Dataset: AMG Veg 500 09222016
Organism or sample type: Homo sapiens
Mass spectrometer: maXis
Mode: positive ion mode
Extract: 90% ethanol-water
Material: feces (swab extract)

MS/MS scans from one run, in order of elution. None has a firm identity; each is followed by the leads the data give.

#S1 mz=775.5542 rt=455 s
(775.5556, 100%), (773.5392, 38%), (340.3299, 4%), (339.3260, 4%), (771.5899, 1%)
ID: C40H80NaO12+; most likely C40H80O12 as [M+Na]+. No structure assigned.

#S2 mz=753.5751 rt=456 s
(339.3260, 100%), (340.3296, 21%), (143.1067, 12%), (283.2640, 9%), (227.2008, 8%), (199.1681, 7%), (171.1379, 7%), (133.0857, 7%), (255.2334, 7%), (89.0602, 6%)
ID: Best ion formula, uncertain: C40H81O12+.
Assigned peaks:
  m/z 89.0602 C4H9O2+
  m/z 133.0857 C6H13O3+
  m/z 143.1067 C8H15O2+
  m/z 171.1379 C10H19O2+
  m/z 227.2008 C14H27O2+
  m/z 283.2640 C18H35O2+
  m/z 339.3260 C22H43O2+
Structure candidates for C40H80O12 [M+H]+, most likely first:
  CCCCCCCCCCCCCCCCCCCC(=O)OCCOCCOCCOCCOCCOCCOCCOCCOCCOCCO (in silico), p=0.20
  none of these, p=0.80

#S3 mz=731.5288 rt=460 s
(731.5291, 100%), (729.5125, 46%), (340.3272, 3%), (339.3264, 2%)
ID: Best ion formula, uncertain: C38H76NaO11+.

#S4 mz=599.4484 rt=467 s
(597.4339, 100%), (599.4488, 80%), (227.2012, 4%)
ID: Best ion formula, uncertain: C32H64NaO8+. Another ion of the same compound would help confirm this.

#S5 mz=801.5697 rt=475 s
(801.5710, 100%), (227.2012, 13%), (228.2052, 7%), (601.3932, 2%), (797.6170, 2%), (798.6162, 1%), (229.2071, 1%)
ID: [M+Na]+ of C42H82O12; a weak lead is CCCCCCCCCCCC(=O)OCCOCCOCCOCCOCCOCCOCCOCCOCCOC(=O)CCCCCCCCCCC or something close to it.
Assigned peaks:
  m/z 227.2012 C14H27O2+
  m/z 601.3932 C30H58NaO10+
  m/z 801.5710 C42H82NaO12+ (precursor)
Structure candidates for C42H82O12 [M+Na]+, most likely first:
  CCCCCCCCCCCC(=O)OCCOCCOCCOCCOCCOCCOCCOCCOCCOC(=O)CCCCCCCCCCC, p=0.68
  none of these, p=0.32

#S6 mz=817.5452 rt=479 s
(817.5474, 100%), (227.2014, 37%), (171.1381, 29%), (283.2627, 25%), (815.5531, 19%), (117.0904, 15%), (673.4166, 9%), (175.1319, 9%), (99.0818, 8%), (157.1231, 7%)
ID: Low-mass fragments fit 171.1381 C10H19O2+, 157.1231 C9H17O2+.

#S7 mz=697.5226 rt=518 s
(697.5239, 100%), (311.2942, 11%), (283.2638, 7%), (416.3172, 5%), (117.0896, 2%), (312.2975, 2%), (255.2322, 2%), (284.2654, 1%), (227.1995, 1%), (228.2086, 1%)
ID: C38H74NaO9+; most likely C38H74O9 as [M+Na]+. No structure assigned. Another ion of the same compound would help confirm this.
Assigned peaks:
  m/z 255.2322 C16H31O2+
  m/z 283.2638 C18H35O2+
  m/z 311.2942 C20H39O2+
  m/z 697.5239 C38H74NaO9+ (precursor)

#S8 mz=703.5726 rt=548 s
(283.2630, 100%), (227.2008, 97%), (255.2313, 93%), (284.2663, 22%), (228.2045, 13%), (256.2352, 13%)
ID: Likely CCCCCCCCCCCCCCCC(=O)OCCOCCOCCOCCOCCOCCOC(=O)CCCCCCCCCCC or a close isomer (C40H78O9, [M+H]+).
Assigned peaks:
  m/z 227.2008 C14H27O2+
  m/z 255.2313 C16H31O2+
  m/z 283.2630 C18H35O2+

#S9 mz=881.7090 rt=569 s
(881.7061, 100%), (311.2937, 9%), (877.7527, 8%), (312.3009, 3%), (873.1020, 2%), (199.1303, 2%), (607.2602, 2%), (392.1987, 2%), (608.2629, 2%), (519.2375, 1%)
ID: Best ion formula, uncertain: C48H98NO12+. What was isolated is the M+1 isotope of that ion.

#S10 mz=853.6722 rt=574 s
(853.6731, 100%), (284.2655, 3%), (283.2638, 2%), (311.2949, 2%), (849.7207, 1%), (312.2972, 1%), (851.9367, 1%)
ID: Best ion formula, uncertain: C48H94NaO10+. Another ion of the same compound would help confirm this.

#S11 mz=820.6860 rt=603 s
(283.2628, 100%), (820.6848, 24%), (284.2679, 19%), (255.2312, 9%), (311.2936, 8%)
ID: Best ion formula, uncertain: C46H94NO10+.
Assigned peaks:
  m/z 255.2312 C16H31O2+
  m/z 283.2628 C18H35O2+
  m/z 311.2936 C20H39O2+
  m/z 820.6848 C46H94NO10+ (precursor)
Structure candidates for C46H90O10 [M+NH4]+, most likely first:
  CCCCCCCCCCCCCCCC(=O)OCCOCCOCCOCCOCCOCCOCCOC(=O)CCCCCCCCCCCCCCC, p=0.33
  none of these, p=0.67

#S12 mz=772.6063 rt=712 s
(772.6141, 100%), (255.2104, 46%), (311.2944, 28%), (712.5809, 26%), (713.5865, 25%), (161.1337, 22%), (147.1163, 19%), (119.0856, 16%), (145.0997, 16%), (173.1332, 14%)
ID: Low-mass fragments fit 173.1332 C13H17+, 119.0856 C9H11+.

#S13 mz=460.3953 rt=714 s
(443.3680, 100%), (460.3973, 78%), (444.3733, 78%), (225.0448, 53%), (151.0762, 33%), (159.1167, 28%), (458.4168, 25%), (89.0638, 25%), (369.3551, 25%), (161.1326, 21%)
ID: Losses from the precursor: NH3 to 443.3680. Low-mass fragments fit 161.1326 C12H17+, 159.1167 C12H15+, 151.0762 C9H11O2+.
